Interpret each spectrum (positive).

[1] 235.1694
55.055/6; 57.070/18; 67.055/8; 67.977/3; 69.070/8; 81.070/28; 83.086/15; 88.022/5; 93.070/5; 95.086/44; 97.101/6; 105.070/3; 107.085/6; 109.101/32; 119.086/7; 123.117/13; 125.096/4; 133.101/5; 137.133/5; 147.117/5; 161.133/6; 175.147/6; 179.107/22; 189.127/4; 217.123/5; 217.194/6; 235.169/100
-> Likely formula C15H22O2 ([M+H]+, ion C15H23O2+). Retention time: 30 s.
Peak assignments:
- m/z 235.169 C15H23O2+ precursor
- m/z 189.127 C13H17O+
- m/z 179.107 C11H15O2+
- m/z 175.147 C13H19+
- m/z 161.133 C12H17+
- m/z 147.117 C11H15+
- m/z 137.133 C10H17+
- m/z 125.096 C8H13O+
- m/z 123.117 C9H15+
- m/z 119.086 C9H11+
- m/z 109.101 C8H13+
- m/z 107.085 C8H11+
- m/z 105.070 C8H9+
- m/z 97.101 C7H13+
- m/z 95.086 C7H11+
- m/z 93.070 C7H9+
- m/z 83.086 C6H11+
- m/z 81.070 C6H9+
- m/z 69.070 C5H9+
- m/z 67.055 C5H7+
- m/z 57.070 C4H9+
- m/z 55.055 C4H7+

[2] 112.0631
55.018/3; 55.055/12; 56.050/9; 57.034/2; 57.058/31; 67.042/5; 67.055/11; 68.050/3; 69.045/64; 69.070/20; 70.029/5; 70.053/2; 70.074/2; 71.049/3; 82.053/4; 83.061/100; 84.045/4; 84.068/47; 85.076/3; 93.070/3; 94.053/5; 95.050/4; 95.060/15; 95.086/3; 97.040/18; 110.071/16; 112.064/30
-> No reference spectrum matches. Formula: undetermined. Precursor loses CO to 84.068. Small ions: 97.040 C4H5N2O+, 95.060 C5H7N2+, 83.061 C4H7N2+, 70.029 C3H4NO+, 69.045 C3H5N2+, 67.055 C5H7+, 56.050 C3H6N+, 55.055 C4H7+. Retention time: 22 s.

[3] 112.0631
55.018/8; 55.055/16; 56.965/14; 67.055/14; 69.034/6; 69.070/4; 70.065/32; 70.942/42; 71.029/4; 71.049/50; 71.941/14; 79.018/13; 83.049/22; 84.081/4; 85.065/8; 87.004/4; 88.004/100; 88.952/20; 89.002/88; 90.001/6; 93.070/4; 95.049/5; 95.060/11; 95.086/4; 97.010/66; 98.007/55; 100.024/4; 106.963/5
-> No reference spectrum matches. Formula: undetermined. Small ions: 95.060 C5H7N2+, 71.049 C4H7O+, 70.065 C4H8N+, 69.034 C4H5O+, 67.055 C5H7+, 55.055 C4H7+, 55.018 C3H3O+. Retention time: 32 s.

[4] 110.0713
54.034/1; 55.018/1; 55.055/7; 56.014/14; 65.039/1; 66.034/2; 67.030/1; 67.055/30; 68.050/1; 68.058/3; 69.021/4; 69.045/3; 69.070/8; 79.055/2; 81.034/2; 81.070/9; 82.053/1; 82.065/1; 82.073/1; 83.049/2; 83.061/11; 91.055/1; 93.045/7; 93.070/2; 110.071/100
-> Likely formula C5H7N3 ([M+H]+, ion C5H8N3+). Retention time: 11 s.

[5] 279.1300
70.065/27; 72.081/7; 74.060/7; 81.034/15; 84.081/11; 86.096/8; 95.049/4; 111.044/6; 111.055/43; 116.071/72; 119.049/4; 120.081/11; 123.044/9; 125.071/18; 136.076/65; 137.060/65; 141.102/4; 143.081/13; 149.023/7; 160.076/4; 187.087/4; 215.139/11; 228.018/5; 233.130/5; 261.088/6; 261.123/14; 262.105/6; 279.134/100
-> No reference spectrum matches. Tentative formulas, best first: C9H19N4O6+ (89% of fragment height). Small ions: 143.081 C6H11N2O2+, 120.081 C8H10N+, 116.071 C5H10NO2+, 111.055 C5H7N2O+, 86.096 C5H12N+, 84.081 C5H10N+, 74.060 C3H8NO+, 72.081 C4H10N+, 70.065 C4H8N+. Retention time: 37 s.

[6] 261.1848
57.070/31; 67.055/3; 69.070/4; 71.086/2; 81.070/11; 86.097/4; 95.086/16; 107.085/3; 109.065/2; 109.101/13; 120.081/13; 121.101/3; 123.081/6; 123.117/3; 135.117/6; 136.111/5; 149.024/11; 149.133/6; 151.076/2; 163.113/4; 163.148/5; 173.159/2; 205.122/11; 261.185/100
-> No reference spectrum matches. Formula: undetermined. Precursor loses C4H8 to 205.122. Small ions: 163.148 C12H19+, 163.113 C11H15O+, 151.076 C9H11O2+, 149.133 C11H17+, 123.117 C9H15+, 123.081 C8H11O+, 109.101 C8H13+, 109.065 C7H9O+, 107.085 C8H11+, 95.086 C7H11+, 86.097 C5H12N+, 81.070 C6H9+, 71.086 C5H11+, 69.070 C5H9+, 67.055 C5H7+, 57.070 C4H9+. Retention time: 21 s.

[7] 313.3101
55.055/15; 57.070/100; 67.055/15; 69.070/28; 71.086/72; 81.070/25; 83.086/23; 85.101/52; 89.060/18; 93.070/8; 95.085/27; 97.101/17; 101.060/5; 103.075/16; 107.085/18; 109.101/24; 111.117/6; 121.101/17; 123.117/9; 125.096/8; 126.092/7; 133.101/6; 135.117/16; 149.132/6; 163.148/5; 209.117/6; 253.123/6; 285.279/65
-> Likely formula C20H40O2 ([M+H]+, ion C20H41O2+). Class: Fatty Acyls. Retention time: 23 s.
Possible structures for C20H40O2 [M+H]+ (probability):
- ethyl stearate, CCCCCCCCCCCCCCCCCC(=O)OCC, p=0.30
- other, p=0.70
Peak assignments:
- m/z 285.279 C18H37O2+
- m/z 163.148 C12H19+
- m/z 149.132 C11H17+
- m/z 125.096 C8H13O+
- m/z 123.117 C9H15+
- m/z 111.117 C8H15+
- m/z 109.101 C8H13+
- m/z 107.085 C8H11+
- m/z 103.075 C5H11O2+
- m/z 101.060 C5H9O2+
- m/z 97.101 C7H13+
- m/z 95.085 C7H11+
- m/z 93.070 C7H9+
- m/z 85.101 C6H13+
- m/z 83.086 C6H11+
- m/z 81.070 C6H9+
- m/z 71.086 C5H11+
- m/z 69.070 C5H9+
- m/z 67.055 C5H7+
- m/z 57.070 C4H9+
- m/z 55.055 C4H7+

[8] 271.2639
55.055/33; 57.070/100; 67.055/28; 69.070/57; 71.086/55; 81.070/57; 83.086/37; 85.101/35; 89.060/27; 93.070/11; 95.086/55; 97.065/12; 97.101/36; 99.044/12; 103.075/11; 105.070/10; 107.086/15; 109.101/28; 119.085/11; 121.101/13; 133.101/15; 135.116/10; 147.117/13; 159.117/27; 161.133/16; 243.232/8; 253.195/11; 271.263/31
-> Likely formula C17H34O2 ([M+H]+, ion C17H35O2+). Retention time: 19 s.
Possible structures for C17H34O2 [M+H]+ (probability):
- FA 17:0, CCCCCCCCCCCCCCCCC(=O)O, p=0.18
- other, p=0.82
Peak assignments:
- m/z 271.263 C17H35O2+ precursor
- m/z 243.232 C15H31O2+
- m/z 109.101 C8H13+
- m/z 107.086 C8H11+
- m/z 103.075 C5H11O2+
- m/z 97.101 C7H13+
- m/z 97.065 C6H9O+
- m/z 95.086 C7H11+
- m/z 93.070 C7H9+
- m/z 85.101 C6H13+
- m/z 83.086 C6H11+
- m/z 81.070 C6H9+
- m/z 71.086 C5H11+
- m/z 69.070 C5H9+
- m/z 67.055 C5H7+
- m/z 57.070 C4H9+
- m/z 55.055 C4H7+

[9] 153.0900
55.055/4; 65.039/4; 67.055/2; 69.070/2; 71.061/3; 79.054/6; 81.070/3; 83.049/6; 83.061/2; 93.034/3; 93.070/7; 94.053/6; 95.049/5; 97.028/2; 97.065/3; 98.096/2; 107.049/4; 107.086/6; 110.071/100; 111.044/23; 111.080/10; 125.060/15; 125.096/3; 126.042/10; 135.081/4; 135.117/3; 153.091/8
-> Likely formula C9H12O2 ([M+H]+, ion C9H13O2+). Retention time: 16 s.

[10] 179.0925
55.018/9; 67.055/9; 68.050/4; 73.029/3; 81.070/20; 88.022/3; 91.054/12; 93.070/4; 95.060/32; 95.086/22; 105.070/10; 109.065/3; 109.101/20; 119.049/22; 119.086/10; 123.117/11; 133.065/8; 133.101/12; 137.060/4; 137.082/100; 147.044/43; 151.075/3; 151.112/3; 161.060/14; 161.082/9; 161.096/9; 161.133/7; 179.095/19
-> Likely formula C8H10N4O ([M+H]+, ion C8H11N4O+). A better scan would help confirm this. Retention time: 13 s.
Peak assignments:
- m/z 179.095 C8H11N4O+ precursor
- m/z 161.082 C8H9N4+
- m/z 137.082 C6H9N4+
- m/z 95.060 C5H7N2+
- m/z 81.070 C6H9+
- m/z 67.055 C5H7+
- m/z 55.018 C3H3O+

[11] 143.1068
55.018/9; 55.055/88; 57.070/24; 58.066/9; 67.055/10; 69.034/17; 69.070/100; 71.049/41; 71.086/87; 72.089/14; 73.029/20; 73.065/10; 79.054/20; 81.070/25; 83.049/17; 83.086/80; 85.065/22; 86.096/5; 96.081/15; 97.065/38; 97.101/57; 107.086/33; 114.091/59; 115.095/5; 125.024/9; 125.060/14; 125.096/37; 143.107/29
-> Likely formula C8H14O2 ([M+H]+, ion C8H15O2+). Retention time: 17 s.
Possible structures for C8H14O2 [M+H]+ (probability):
- CCCC1CCCC(=O)O1, p=0.10
- other, p=0.90
Peak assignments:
- m/z 143.107 C8H15O2+ precursor
- m/z 125.096 C8H13O+
- m/z 107.086 C8H11+
- m/z 97.101 C7H13+
- m/z 97.065 C6H9O+
- m/z 85.065 C5H9O+
- m/z 83.086 C6H11+
- m/z 83.049 C5H7O+
- m/z 81.070 C6H9+
- m/z 79.054 C6H7+
- m/z 73.065 C4H9O+
- m/z 73.029 C3H5O2+
- m/z 71.086 C5H11+
- m/z 71.049 C4H7O+
- m/z 69.070 C5H9+
- m/z 69.034 C4H5O+
- m/z 67.055 C5H7+
- m/z 57.070 C4H9+
- m/z 55.055 C4H7+
- m/z 55.018 C3H3O+

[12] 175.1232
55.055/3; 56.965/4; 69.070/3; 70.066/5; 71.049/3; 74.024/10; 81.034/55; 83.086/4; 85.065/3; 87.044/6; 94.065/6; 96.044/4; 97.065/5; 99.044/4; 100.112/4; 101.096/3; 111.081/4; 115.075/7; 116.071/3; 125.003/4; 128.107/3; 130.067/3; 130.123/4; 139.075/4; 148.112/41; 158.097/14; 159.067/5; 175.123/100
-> Composition C11H15N2+; not identified further. A better scan would help confirm this. Retention time: 37 s.

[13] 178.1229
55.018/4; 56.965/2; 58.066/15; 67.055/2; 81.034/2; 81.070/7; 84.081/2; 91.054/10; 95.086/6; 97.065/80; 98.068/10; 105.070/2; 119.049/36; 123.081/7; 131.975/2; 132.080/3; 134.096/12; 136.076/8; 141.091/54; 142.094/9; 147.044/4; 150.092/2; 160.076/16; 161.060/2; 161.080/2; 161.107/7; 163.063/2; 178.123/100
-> Tentatively trimethyl(phenacyl)azanium, C[N+](C)(C)CC(=O)c1ccccc1 (C11H16NO, [M]+). Retention time: 42 s.
Possible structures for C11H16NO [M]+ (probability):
- trimethyl(phenacyl)azanium, C[N+](C)(C)CC(=O)c1ccccc1, p=0.66
- other, p=0.34
Peak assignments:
- m/z 178.123 C11H16NO+ precursor
- m/z 136.076 C8H10NO+
- m/z 134.096 C9H12N+
- m/z 123.081 C8H11O+
- m/z 119.049 C8H7O+
- m/z 97.065 C6H9O+
- m/z 95.086 C7H11+
- m/z 91.054 C7H7+
- m/z 81.070 C6H9+
- m/z 58.066 C3H8N+
- m/z 55.018 C3H3O+

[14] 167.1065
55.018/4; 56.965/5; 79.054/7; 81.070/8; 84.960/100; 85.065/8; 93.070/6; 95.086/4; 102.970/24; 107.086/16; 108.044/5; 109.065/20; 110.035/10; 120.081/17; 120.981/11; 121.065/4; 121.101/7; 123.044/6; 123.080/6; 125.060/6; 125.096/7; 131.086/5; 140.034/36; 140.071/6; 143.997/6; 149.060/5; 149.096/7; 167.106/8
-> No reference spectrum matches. Formula: undetermined. Precursor loses C2H4O2 to 107.086. Small ions: 120.081 C8H10N+, 107.086 C8H11+, 93.070 C7H9+, 81.070 C6H9+, 79.054 C6H7+. Retention time: 42 s.

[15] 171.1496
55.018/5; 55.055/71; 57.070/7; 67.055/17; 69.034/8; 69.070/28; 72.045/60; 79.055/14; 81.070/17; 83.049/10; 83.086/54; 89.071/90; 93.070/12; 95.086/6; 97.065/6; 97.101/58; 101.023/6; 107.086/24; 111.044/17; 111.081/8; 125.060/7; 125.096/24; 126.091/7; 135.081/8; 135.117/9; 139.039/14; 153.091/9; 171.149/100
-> Tentatively 3-Cyclohexyl-1,1-dimethylurea, CN(C)C(=O)NC1CCCCC1 (C9H18N2O, [M+H]+). Retention time: 16 s.
Possible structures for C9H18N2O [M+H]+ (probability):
- 3-Cyclohexyl-1,1-dimethylurea, CN(C)C(=O)NC1CCCCC1, p=0.55
- N,N,4,4,6-pentamethyl-5,6-dihydro-1,3-oxazin-2-amine, CC1CC(C)(C)N=C(N(C)C)O1, p=0.03
- other, p=0.42
Peak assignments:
- m/z 171.149 C9H19N2O+ precursor
- m/z 126.091 C7H12NO+
- m/z 125.096 C8H13O+
- m/z 111.081 C7H11O+
- m/z 107.086 C8H11+
- m/z 97.101 C7H13+
- m/z 97.065 C6H9O+
- m/z 95.086 C7H11+
- m/z 93.070 C7H9+
- m/z 89.071 C3H9N2O+
- m/z 83.086 C6H11+
- m/z 83.049 C5H7O+
- m/z 81.070 C6H9+
- m/z 79.055 C6H7+
- m/z 72.045 C3H6NO+
- m/z 69.070 C5H9+
- m/z 69.034 C4H5O+
- m/z 67.055 C5H7+
- m/z 57.070 C4H9+
- m/z 55.055 C4H7+
- m/z 55.018 C3H3O+

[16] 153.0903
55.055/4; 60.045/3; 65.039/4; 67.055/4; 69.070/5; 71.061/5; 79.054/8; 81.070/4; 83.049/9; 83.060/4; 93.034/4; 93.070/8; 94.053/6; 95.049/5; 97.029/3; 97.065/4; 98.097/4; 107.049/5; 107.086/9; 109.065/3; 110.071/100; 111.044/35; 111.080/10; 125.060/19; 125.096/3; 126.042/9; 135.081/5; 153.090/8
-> Likely formula C9H12O2 ([M+H]+, ion C9H13O2+). Retention time: 5 s.

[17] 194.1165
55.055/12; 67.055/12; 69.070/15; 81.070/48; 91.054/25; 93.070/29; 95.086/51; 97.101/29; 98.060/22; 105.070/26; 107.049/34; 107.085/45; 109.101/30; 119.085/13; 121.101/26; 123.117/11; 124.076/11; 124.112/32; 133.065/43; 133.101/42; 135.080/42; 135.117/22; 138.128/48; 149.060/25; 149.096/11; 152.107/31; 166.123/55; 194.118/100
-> Tentative composition C11H16NO2+. Retention time: 5 s.
Peak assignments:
- m/z 194.118 C11H16NO2+ precursor
- m/z 166.123 C10H16NO+
- m/z 152.107 C9H14NO+
- m/z 149.096 C10H13O+
- m/z 149.060 C9H9O2+
- m/z 138.128 C9H16N+
- m/z 135.080 C9H11O+
- m/z 133.065 C9H9O+
- m/z 124.112 C8H14N+
- m/z 124.076 C7H10NO+
- m/z 123.117 C9H15+
- m/z 119.085 C9H11+
- m/z 109.101 C8H13+
- m/z 107.085 C8H11+
- m/z 107.049 C7H7O+
- m/z 105.070 C8H9+
- m/z 98.060 C5H8NO+
- m/z 97.101 C7H13+
- m/z 95.086 C7H11+
- m/z 93.070 C7H9+
- m/z 91.054 C7H7+
- m/z 81.070 C6H9+
- m/z 69.070 C5H9+
- m/z 67.055 C5H7+
- m/z 55.055 C4H7+

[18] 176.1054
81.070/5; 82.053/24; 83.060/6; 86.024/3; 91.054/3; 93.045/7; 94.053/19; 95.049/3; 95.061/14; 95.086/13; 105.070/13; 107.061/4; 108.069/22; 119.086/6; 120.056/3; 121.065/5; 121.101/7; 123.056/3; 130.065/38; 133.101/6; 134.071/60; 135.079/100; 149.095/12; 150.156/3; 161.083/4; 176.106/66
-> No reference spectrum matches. Formula: undetermined. Precursor loses HCN to 149.095. Small ions: 130.065 C9H8N+, 119.086 C9H11+, 105.070 C8H9+, 95.086 C7H11+. Retention time: 22 s.

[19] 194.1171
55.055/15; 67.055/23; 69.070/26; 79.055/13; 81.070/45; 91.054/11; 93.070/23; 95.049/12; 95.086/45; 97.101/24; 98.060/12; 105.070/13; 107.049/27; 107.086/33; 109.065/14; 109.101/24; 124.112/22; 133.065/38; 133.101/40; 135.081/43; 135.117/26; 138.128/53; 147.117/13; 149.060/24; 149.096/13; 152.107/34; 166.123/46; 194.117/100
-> Tentative composition C11H16NO2+. Retention time: 29 s.
Peak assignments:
- m/z 194.117 C11H16NO2+ precursor
- m/z 166.123 C10H16NO+
- m/z 152.107 C9H14NO+
- m/z 149.096 C10H13O+
- m/z 149.060 C9H9O2+
- m/z 138.128 C9H16N+
- m/z 135.081 C9H11O+
- m/z 133.065 C9H9O+
- m/z 124.112 C8H14N+
- m/z 109.101 C8H13+
- m/z 109.065 C7H9O+
- m/z 107.086 C8H11+
- m/z 107.049 C7H7O+
- m/z 105.070 C8H9+
- m/z 98.060 C5H8NO+
- m/z 97.101 C7H13+
- m/z 95.086 C7H11+
- m/z 95.049 C6H7O+
- m/z 93.070 C7H9+
- m/z 91.054 C7H7+
- m/z 81.070 C6H9+
- m/z 79.055 C6H7+
- m/z 69.070 C5H9+
- m/z 67.055 C5H7+
- m/z 55.055 C4H7+

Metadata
Source: Homo sapiens
Acquired on: Q Exactive
Sample metadata: method: C18 positive ESI, Q Exactive; extract: ethanol-water (9:1); clinical group: healthy; material: feces
Dataset: Amerindians UrbanizationGradient
